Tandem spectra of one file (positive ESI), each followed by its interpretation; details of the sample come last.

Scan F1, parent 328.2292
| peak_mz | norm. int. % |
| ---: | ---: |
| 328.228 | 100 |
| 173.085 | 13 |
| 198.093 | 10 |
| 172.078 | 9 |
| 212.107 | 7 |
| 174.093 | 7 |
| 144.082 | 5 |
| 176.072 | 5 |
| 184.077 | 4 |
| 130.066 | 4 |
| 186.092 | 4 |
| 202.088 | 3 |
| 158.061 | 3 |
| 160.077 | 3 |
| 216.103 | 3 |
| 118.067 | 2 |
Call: Small ions: 144.082 C10H10N+, 130.066 C9H8N+. It comes off at 757 s.

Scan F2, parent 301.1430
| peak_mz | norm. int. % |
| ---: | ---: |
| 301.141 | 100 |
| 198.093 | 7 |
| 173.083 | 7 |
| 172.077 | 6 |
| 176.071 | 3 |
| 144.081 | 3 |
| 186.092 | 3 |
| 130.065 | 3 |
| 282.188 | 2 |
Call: Likely calcium adduct ion: CaC10H26N2O4Na+. It comes off at 767 s.

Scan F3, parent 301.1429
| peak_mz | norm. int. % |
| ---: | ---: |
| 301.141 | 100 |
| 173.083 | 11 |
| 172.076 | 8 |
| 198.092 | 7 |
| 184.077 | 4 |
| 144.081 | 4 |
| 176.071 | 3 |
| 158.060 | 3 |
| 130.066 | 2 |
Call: Likely calcium adduct ion: CaC10H26N2O4Na+. It comes off at 766 s.

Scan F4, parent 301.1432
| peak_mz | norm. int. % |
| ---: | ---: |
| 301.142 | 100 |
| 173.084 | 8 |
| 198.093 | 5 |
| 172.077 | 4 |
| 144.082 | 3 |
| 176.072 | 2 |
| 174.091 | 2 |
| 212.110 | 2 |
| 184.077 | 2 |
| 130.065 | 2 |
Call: Likely calcium adduct ion: CaC10H26N2O4Na+. It comes off at 764 s.

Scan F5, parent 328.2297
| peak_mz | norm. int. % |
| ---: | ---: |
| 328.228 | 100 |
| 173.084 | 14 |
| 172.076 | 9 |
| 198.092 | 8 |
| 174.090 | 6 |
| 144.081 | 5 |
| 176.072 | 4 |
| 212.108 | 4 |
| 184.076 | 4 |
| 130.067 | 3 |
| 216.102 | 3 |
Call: Ion C21H30NO2+, likely [M+H]+ of C21H29NO2; structure open. It comes off at 759 s.
Fragment ions: 328.228 C21H30NO2+ (precursor); 216.102 C13H14NO2+; 212.108 C14H14NO+; 198.092 C13H12NO+; 184.076 C12H10NO+; 176.072 C10H10NO2+; 174.090 C11H12NO+; 172.076 C11H10NO+; 144.081 C10H10N+; 130.067 C9H8N+
Candidates for C21H29NO2 [M+H]+, with the chance of each: 1-hydroxy-3-methyl-2-[(E)-undec-2-enyl]quinolin-4-one, CCCCCCCCC=CCc1c(C)c(=O)c2ccccc2n1O (45%); other (55%)

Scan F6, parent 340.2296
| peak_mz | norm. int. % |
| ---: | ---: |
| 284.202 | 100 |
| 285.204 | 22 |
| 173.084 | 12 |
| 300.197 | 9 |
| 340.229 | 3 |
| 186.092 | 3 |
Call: Ion C22H30NO2+, likely [M+H]+ of C22H29NO2; structure open. Class: Quinolines and derivatives. It comes off at 779 s.
Fragment ions: 340.229 C22H30NO2+ (precursor); 300.197 C19H26NO2+ (C3H4 lost); 284.202 C19H26NO+ (C3H4O lost)
Candidates for C22H29NO2 [M+H]+, with the chance of each: [3-methyl-2-[(E)-non-2-enyl]quinolin-4-yl] propanoate, CCCCCCC=CCc1nc2ccccc2c(OC(=O)CC)c1C (12%); C#CCOCCCCCCCCCc1cc(=O)c2ccccc2n1C (in silico) (4%); other (84%)

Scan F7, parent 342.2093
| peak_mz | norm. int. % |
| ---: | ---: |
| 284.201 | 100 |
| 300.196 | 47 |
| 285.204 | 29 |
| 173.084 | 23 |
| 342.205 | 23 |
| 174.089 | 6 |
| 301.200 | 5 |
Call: Best ion formula, uncertain: C21H28NO3+. It comes off at 777 s.
Fragment ions: 342.205 C21H28NO3+ (precursor); 300.196 C19H26NO2+ (C2H2O lost); 284.201 C19H26NO+ (C2H2O2 lost)

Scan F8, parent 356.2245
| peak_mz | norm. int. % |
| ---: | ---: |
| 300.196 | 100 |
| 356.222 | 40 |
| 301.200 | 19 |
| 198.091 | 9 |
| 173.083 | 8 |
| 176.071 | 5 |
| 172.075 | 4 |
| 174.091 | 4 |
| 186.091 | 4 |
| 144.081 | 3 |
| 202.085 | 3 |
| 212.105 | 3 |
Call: Best ion formula, uncertain: C22H30NO3+. Class: Quinolines and derivatives. It comes off at 786 s.
Fragment ions: 356.222 C22H30NO3+ (precursor); 300.196 C19H26NO2+ (C3H4O lost); 198.091 C13H12NO+; 186.091 C12H12NO+; 176.071 C10H10NO2+; 174.091 C11H12NO+; 172.075 C11H10NO+

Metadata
Organism or sample type: Burkholderia thailandensis
Acquired on: impact II
Study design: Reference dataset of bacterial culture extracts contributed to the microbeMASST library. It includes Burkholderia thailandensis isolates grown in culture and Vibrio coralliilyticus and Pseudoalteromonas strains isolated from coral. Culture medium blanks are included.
Sample: extract: ethyl acetate (100%); material: bacterial culture extract
Keywords: microbeMAAST, Burkholderia, Virbrio
Repository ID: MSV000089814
